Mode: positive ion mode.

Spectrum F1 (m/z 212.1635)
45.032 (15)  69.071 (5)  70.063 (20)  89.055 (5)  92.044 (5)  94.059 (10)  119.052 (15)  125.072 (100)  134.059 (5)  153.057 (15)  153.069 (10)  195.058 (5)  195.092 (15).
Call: By mass alone: 69.071 C5H9+, 45.032 C2H5O+. RT 126 s.

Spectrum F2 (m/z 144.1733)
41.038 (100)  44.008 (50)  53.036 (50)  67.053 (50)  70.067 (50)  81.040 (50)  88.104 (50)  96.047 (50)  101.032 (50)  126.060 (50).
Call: Ion formula probably C9H22N+. A better scan would help confirm this. Much of the strong signal is not assigned to this ion. The spectrum may be mixed. RT 125 s.

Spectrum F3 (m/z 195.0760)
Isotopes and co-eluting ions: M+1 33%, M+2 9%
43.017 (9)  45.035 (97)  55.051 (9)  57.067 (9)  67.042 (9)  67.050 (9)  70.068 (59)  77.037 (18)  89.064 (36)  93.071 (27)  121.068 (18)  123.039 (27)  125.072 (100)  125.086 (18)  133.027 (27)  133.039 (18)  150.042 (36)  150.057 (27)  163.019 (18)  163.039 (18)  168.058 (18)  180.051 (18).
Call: By mass alone: 125.072 C6H9N2O+, 93.071 C7H9+, 43.017 C2H3O+. RT 124 s.

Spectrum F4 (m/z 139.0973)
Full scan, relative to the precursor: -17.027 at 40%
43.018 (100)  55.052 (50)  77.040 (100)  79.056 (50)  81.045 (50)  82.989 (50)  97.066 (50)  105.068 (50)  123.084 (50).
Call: Ion formula probably C6H11N4+. Possibly formed in the source. Much of the strong signal is not assigned to this ion. RT 126 s.

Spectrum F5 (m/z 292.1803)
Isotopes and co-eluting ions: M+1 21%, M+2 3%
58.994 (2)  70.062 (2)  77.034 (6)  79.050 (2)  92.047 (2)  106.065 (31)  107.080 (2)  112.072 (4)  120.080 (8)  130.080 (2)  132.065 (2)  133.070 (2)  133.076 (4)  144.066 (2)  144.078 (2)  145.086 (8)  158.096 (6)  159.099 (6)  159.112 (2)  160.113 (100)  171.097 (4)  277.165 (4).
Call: Tentatively CN(N=CC1=[N+](C)c2ccccc2C1(C)C)c1ccccc1 (C19H22N3, [M]+). A better scan would help confirm this. (p = 0.59). RT 126 s.
Structure candidates for C19H22N3 [M]+, most likely first: CN(N=CC1=[N+](C)c2ccccc2C1(C)C)c1ccccc1 (0.59); none of these (0.41)

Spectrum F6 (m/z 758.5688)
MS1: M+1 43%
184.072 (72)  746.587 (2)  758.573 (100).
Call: Likely formula C42H80NO8P ([M+H]+, ion C42H81NO8P+). (p = 0.81). RT 125 s.

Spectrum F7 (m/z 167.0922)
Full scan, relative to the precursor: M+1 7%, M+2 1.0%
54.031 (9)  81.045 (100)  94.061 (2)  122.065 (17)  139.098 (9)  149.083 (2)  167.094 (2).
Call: Tentatively 4-amino-5-formamidomethyl-2-methylpyrimidine, Cc1ncc(CNC=O)c(N)n1 (C7H10N4O, [M+H]+). (p = 0.62). RT 125 s.
Structure candidates for C7H10N4O [M+H]+, most likely first: 4-amino-5-formamidomethyl-2-methylpyrimidine, Cc1ncc(CNC=O)c(N)n1 (0.62); none of these (0.38)

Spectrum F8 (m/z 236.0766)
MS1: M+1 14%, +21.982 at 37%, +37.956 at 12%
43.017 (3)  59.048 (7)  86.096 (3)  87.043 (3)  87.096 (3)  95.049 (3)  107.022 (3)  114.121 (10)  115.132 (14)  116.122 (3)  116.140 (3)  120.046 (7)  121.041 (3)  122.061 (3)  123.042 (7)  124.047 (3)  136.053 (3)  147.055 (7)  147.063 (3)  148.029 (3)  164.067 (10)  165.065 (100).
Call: By mass alone: 59.048 C3H7O+. RT 130 s.

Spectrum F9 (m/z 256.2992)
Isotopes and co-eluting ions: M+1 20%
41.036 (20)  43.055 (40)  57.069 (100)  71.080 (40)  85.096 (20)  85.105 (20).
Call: By mass alone: 57.069 C4H9+, 43.055 C3H7+. RT 130 s.

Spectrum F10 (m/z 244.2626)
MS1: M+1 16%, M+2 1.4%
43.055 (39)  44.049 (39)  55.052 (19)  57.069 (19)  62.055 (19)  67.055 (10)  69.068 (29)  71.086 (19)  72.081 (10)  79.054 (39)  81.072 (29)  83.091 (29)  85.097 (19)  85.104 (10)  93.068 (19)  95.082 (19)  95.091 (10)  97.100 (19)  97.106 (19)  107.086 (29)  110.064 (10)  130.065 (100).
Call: Ion formula probably C15H34NO+. RT 128 s.

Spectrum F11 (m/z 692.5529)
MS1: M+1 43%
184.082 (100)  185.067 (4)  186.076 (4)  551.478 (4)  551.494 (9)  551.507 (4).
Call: Candidate ion formulas, none certain: C38H79NO7P+ 0.45. RT 126 s.

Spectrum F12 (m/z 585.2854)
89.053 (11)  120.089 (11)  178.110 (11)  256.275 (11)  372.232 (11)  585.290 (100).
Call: Ion formula probably C24H50KO13+. Another ion of the same compound would help confirm this. The spectrum may be mixed. RT 124 s.

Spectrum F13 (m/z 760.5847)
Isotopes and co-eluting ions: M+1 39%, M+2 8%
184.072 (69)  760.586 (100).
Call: Likely formula C42H82NO8P ([M+H]+, ion C42H83NO8P+). Class: Glycerophospholipids. (p = 0.81). RT 125 s.

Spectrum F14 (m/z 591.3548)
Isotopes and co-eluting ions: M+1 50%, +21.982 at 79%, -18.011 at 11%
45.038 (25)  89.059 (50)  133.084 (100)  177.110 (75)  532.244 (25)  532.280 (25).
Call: Ion formula probably C26H55O14+. A better scan would help confirm this. Much of the strong signal is not assigned to this ion. RT 129 s.

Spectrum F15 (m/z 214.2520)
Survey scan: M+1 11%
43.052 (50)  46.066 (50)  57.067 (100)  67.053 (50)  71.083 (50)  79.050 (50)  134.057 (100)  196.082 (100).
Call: Likely formula C14H31N ([M+H]+, ion C14H32N+). Much of the strong signal is not assigned to this ion. RT 130 s.

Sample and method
Sample origin: Homo sapiens
Mass spectrometer: ABI Sciex 6600 TripleTOF
Run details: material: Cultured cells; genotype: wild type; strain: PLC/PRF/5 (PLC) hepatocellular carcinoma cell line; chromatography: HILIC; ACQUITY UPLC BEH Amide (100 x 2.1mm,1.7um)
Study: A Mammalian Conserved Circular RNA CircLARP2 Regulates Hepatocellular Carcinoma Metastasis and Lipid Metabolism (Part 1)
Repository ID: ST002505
